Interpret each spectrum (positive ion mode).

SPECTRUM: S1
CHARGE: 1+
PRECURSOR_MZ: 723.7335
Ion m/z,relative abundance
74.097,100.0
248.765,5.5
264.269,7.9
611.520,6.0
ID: Likely formula C46H91NO3 ([M+NH4]+, ion C46H95N2O3+).
Fragment ions: 264.269 C18H34N+; 74.097 C4H12N+

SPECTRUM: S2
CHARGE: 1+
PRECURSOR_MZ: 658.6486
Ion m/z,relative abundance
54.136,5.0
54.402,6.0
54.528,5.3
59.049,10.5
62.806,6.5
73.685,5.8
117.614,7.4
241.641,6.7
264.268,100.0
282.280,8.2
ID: Best ion formula, uncertain: C44H84NO2+.
Fragment ions: 282.280 C18H36NO+; 264.268 C18H34N+; 59.049 C3H7O+

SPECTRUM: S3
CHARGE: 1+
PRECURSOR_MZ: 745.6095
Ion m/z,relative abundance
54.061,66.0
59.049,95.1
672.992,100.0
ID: Best ion formula, uncertain: C45H86KO5+. This ion alone may not settle the call.

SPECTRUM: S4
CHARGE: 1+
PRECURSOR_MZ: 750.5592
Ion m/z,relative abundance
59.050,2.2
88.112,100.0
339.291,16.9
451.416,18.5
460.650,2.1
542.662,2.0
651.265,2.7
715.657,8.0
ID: By mass alone: 88.112 C5H14N+. Formula candidates: C47H77NO4P+ 0.11. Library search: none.

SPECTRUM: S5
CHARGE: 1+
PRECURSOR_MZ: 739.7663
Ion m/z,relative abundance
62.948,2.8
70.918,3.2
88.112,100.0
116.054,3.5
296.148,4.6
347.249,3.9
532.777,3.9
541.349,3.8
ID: By mass alone: 88.112 C5H14N+. Formula candidates: C47H99N2O3+ 0.22. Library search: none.

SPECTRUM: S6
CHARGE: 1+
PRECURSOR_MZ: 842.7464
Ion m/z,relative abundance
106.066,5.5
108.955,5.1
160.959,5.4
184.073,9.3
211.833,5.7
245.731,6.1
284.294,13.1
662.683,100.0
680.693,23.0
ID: Likely the lipid HexCer 44:0;O2 (C50H99NO8, [M+H]+).
Fragment ions: 680.693 C44H90NO3+; 662.683 C44H88NO2+; 284.294 C18H38NO+

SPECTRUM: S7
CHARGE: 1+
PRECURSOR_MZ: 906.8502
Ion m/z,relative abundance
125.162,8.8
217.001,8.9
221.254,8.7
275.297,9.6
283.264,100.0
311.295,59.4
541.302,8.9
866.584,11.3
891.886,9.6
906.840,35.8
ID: Best ion formula, uncertain: C57H112NO6+.
Fragment ions: 906.840 precursor; 311.295 C20H39O2+; 283.264 C18H35O2+

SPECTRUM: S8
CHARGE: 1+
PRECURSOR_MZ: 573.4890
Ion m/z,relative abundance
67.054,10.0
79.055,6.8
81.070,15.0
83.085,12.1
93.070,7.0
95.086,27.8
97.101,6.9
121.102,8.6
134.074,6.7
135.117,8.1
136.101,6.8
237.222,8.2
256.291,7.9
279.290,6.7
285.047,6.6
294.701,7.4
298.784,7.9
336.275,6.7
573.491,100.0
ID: Best ion formula, uncertain: C37H65O4+.
Fragment ions: 573.491 precursor; 237.222 C16H29O+; 135.117 C10H15+; 121.102 C9H13+; 97.101 C7H13+; 95.086 C7H11+; 93.070 C7H9+; 83.085 C6H11+; 81.070 C6H9+; 79.055 C6H7+; 67.054 C5H7+

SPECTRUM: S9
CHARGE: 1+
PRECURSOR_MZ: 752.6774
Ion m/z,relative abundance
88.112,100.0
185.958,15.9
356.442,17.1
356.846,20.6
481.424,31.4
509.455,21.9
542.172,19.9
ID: Best ion formula, uncertain: C46H90NO6+. Likely class: Glycerolipids.
Fragment ions: 509.455 C32H61O4+; 481.424 C30H57O4+

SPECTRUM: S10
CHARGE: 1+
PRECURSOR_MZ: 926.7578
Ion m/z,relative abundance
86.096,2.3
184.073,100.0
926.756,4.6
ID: Lipid PC 46:2 (C54H104NO8P, [M+H]+); chains and positions are not fixed.
Fragment ions: 926.756 precursor; 184.073 C5H15NO4P+

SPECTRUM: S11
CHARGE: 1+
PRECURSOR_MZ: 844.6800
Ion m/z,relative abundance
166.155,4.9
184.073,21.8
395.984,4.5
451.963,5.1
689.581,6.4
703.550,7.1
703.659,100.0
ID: Best ion formula, uncertain: C48H95NO8P+. Likely class: Glycerophospholipids.
Fragment ions: 703.659 C46H87O4+; 184.073 C5H15NO4P+

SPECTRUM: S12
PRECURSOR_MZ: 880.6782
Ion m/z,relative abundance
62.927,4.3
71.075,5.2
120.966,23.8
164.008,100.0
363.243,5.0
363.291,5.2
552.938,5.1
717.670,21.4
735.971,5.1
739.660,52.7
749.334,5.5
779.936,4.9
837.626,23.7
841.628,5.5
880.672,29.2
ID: Likely the lipid PE 44:1 (C49H96NO8P, [M+Na]+). This ion alone may not settle the call.
Fragment ions: 880.672 precursor; 739.660 C47H88NaO4+; 164.008 C2H8NNaO4P+

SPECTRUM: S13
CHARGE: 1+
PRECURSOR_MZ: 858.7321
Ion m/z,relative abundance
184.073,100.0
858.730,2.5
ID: Likely formula C50H100NO7P ([M+H]+, ion C50H101NO7P+). A better scan would help confirm this.
Fragment ions: 858.730 precursor; 184.073 C5H15NO4P+

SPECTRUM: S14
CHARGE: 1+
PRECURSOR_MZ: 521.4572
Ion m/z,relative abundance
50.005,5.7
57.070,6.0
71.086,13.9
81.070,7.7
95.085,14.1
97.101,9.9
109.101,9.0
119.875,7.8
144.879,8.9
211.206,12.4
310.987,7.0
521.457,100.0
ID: Best ion formula, uncertain: C33H61O4+.
Fragment ions: 521.457 precursor; 211.206 C14H27O+; 109.101 C8H13+; 97.101 C7H13+; 95.085 C7H11+; 81.070 C6H9+; 71.086 C5H11+; 57.070 C4H9+

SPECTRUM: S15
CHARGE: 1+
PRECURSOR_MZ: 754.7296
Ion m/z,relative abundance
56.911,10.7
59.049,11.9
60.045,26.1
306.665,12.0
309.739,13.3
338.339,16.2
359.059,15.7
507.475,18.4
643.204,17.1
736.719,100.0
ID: Likely the lipid Cer 47:0;O4 (C47H95NO5, [M+H]+).
Fragment ions: 736.719 C47H94NO4+ (H2O lost); 60.045 C2H6NO+; 59.049 C3H7O+

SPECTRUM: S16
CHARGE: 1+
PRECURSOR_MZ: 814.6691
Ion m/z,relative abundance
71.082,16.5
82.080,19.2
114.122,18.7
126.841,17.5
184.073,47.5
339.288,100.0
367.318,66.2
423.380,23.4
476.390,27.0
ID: Composition C47H93NO7P+; not identified further.

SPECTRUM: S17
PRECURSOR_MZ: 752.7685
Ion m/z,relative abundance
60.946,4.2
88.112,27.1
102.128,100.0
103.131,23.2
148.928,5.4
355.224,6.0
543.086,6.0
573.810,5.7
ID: By mass alone: 102.128 C6H16N+, 88.112 C5H14N+. No formula scored well. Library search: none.

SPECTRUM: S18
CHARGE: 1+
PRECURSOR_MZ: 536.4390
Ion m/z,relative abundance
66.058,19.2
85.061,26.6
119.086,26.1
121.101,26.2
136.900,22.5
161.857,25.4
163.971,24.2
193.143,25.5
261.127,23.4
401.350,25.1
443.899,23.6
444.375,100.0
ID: By mass alone: 121.101 C9H13+, 119.086 C9H11+. No formula scored well. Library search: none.

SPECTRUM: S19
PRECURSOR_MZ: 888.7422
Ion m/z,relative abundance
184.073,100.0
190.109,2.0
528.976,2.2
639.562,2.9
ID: Likely formula C51H102NO8P ([M+H]+, ion C51H103NO8P+). Likely class: Glycerophospholipids.
Fragment ions: 184.073 C5H15NO4P+

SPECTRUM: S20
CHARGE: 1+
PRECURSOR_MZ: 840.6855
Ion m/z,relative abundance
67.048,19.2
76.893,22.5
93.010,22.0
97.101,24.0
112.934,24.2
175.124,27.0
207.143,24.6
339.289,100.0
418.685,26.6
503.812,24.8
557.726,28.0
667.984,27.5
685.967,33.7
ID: Likely the lipid PE 44:1 (C49H96NO8P, [M+H-H2O]+). Some main peaks are unassigned, so the spectrum may be mixed.

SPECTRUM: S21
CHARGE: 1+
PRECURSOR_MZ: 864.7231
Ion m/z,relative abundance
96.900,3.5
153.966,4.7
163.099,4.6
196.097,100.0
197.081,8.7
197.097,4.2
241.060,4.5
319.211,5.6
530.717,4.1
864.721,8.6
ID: Best ion formula, uncertain: C59H94NO3+. This ion alone may not settle the call.
Fragment ions: 864.721 precursor; 196.097 C10H14NO3+

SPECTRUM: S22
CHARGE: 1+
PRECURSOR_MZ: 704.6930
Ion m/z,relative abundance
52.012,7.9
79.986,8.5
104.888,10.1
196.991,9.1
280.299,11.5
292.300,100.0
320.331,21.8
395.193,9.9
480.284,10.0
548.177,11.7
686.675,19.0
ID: Likely the lipid Cer 46:2;O2 (C46H89NO3, [M+H]+).
Fragment ions: 320.331 C22H42N+; 292.300 C20H38N+; 280.299 C19H38N+

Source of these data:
Sample origin: Homo sapiens
Mass spectrometer: Thermo Q Exactive Orbitrap
Preparation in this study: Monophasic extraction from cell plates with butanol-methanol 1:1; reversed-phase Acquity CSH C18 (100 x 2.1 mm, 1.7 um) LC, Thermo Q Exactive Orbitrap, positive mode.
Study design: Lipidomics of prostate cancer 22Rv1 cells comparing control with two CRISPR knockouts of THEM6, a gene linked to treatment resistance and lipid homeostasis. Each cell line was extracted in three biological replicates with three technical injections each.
Extract: butanol-methanol 1:1
Strain: 22Rv1
Material: prostate cancer cells
Genotype: THEM6 knockout 1 (CRISPR)
Data set: THEM6-mediated lipid remodelling sustains stress resistance in cancer (Part 2)
